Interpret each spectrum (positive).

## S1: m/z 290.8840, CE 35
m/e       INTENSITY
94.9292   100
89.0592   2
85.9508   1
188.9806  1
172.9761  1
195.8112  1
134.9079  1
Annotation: Reads as inorganic or metal-containing ion. Estimated probability 0.65. RT = 415 s

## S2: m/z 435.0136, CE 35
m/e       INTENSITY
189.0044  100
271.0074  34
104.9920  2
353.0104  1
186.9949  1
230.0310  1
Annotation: Ranked ion formulas (unconfirmed): C9H17N4O10P2S+ 0.12. RT = 449 s

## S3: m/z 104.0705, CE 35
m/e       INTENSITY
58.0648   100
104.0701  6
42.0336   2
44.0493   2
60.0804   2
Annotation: Likely formula C4H9NO2 ([M+H]+, ion C4H10NO2+). Likely class: Carboxylic acids and derivatives. Estimated probability 0.86. RT = 434 s.
Chance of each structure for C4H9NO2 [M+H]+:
0.38 Dimethylglycine, CN(C)CC(=O)O
0.05 N-Ethylglycine, CCNCC(=O)O
0.04 2-aminobutyric acid, CCC(N)C(=O)O
0.53 something else

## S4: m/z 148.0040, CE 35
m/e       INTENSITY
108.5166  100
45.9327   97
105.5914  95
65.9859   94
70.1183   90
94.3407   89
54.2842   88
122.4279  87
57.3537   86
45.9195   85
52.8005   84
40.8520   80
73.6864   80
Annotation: The ion is C2H7NNaO3S+. This ion alone may not settle the call. Some main peaks are unassigned, so the spectrum may be mixed. RT = 443 s

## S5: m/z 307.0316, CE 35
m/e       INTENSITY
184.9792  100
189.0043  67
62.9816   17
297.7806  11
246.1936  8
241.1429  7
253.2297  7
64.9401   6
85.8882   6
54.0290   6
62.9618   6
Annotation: Reads as inorganic or metal-containing ion. Estimated probability 0.80. RT = 457 s

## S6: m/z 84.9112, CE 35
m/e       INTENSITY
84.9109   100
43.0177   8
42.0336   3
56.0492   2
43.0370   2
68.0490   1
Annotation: No annotation. RT = 407 s

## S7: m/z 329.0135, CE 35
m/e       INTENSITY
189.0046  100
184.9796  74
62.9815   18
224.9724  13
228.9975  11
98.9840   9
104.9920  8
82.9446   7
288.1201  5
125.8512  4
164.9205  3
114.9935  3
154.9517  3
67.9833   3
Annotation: Unknown. RT = 456 s

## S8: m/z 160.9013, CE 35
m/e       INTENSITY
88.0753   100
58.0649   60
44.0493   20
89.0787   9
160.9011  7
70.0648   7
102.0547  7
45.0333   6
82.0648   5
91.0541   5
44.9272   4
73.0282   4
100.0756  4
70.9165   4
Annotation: Not annotated. RT = 423 s

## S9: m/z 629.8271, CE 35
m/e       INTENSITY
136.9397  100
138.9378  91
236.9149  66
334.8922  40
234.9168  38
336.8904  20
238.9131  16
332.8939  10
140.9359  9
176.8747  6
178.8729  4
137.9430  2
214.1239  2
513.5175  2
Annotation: Reads as inorganic or metal-containing ion. Estimated probability 0.80. RT = 413 s

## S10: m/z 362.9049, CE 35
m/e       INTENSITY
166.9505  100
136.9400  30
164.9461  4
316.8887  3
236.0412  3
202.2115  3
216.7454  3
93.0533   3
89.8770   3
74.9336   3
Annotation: Reads as inorganic or metal-containing ion. Estimated probability 0.65. RT = 414 s

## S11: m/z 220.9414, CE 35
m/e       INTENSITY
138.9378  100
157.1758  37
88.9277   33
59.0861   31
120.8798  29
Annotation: Reads as inorganic or metal-containing ion. Estimated probability 0.65. RT = 416 s

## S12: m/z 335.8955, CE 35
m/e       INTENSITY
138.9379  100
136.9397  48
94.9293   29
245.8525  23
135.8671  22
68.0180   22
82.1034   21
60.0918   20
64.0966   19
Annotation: Reads as inorganic or metal-containing ion. Estimated probability 0.65. RT = 416 s

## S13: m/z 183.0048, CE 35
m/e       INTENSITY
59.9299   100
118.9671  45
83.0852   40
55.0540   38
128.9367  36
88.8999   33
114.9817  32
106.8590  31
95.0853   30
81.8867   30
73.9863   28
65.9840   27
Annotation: Reads as inorganic or metal-containing ion. Estimated probability 0.65. RT = 427 s

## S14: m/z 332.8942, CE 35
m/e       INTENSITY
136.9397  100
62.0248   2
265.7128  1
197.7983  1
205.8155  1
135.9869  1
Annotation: Reads as inorganic or metal-containing ion. Estimated probability 0.65. RT = 417 s

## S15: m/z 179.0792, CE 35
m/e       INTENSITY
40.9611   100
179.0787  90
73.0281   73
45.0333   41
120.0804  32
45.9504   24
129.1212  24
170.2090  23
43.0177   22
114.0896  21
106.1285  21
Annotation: The ion is C7H12N2NaO2+. This ion alone may not settle the call. Some main peaks are unassigned, so the spectrum may be mixed. RT = 421 s

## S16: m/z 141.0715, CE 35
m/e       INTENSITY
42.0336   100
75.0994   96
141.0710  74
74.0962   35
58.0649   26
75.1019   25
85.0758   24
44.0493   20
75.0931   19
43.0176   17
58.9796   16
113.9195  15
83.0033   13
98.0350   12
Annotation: No confident match or formula. RT = 402 s

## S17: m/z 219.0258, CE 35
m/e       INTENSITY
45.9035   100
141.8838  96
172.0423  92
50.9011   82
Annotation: Reads as inorganic or metal-containing ion. Estimated probability 0.65. RT = 428 s

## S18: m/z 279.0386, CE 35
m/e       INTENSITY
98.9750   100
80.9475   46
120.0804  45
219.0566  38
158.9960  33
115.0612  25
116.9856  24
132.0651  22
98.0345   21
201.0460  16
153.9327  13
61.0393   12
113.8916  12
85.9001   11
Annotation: Precursor loses C6H10O5 to 116.9856, C6H12O6 to 98.9750. By mass alone: 132.0651 C5H10NO3+, 98.0345 C3H4N3O+. RT = 434 s

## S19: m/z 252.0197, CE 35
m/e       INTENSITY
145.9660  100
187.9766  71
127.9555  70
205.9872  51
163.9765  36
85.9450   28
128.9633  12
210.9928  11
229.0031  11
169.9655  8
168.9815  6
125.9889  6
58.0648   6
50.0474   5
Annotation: Reads as inorganic or metal-containing ion. Estimated probability 0.80. RT = 407 s

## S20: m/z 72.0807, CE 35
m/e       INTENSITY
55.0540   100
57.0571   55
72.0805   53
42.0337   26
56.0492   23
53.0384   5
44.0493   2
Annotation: The ion is C4H10N+. Possibly formed in the source. Estimated probability 0.97. RT = 432 s

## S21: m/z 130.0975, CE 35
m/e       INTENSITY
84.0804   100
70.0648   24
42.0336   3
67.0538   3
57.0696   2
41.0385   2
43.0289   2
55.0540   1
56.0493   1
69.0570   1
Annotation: The ion is C5H12N3O+. The spectrum may be mixed. RT = 406 s

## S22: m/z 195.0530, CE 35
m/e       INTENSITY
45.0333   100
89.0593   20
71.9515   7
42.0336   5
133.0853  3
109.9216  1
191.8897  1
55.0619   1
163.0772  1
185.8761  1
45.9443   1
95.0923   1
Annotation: Likely formula C7H12N2O2 ([M+K]+, ion C7H12KN2O2+). Likely class: Carboxylic acids and derivatives. This ion alone may not settle the call. Estimated probability 0.83. The spectrum may be mixed. RT = 424 s

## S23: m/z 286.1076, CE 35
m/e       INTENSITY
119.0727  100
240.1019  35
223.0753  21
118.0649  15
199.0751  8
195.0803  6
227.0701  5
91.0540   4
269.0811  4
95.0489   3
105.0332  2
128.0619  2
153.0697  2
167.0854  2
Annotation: Likely formula C16H15NO4 ([M+H]+, ion C16H16NO4+). Estimated probability 0.82. RT = 403 s.
Chance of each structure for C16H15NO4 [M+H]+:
0.18 NC(Cc1ccc(Oc2ccc(C=O)cc2)cc1)C(=O)O (in silico)
0.82 something else

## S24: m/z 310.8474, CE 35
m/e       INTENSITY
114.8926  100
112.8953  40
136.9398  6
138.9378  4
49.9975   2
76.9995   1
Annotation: Reads as inorganic or metal-containing ion. Estimated probability 0.80. RT = 414 s

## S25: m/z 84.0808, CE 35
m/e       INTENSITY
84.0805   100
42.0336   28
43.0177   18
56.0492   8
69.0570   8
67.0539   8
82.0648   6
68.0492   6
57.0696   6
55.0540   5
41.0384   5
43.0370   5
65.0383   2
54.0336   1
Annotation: Assigned ions: 68.0492 C4H6N+, 67.0539 C5H7+, 56.0492 C3H6N+, 42.0336 C2H4N+. Ion formula probably C5H10N+. Estimated probability 0.86. RT = 399 s

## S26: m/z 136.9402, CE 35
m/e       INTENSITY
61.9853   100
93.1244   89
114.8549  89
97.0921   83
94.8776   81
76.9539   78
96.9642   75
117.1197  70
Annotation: Reads as inorganic or metal-containing ion. Estimated probability 0.65. RT = 415 s

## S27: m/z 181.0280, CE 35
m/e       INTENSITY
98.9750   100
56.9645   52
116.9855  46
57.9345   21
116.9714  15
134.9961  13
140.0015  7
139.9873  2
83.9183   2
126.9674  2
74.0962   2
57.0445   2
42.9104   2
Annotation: Reads as inorganic or metal-containing ion. Estimated probability 0.80. RT = 430 s

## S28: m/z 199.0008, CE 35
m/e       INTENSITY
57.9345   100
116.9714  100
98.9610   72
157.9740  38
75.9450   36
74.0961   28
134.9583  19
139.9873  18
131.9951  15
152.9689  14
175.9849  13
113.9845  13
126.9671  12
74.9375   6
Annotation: Reads as inorganic or metal-containing ion. Estimated probability 0.80. RT = 428 s

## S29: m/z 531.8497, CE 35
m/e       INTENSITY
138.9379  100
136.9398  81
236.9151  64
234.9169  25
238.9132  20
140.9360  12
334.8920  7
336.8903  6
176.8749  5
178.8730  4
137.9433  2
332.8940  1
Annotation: Reads as inorganic or metal-containing ion. Estimated probability 0.80. RT = 413 s

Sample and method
Species: Homo sapiens
Acquired on: Thermo Orbitrap Fusion Lumos Tribrid
This injection: clinical group: leukemia, short-term responder to CD19 CAR T therapy; method: HILIC positive; material: bone marrow serum; time: day 28 after CAR T infusion; treatment: CD19 CAR T cell therapy; outcome: Short term responders
Title: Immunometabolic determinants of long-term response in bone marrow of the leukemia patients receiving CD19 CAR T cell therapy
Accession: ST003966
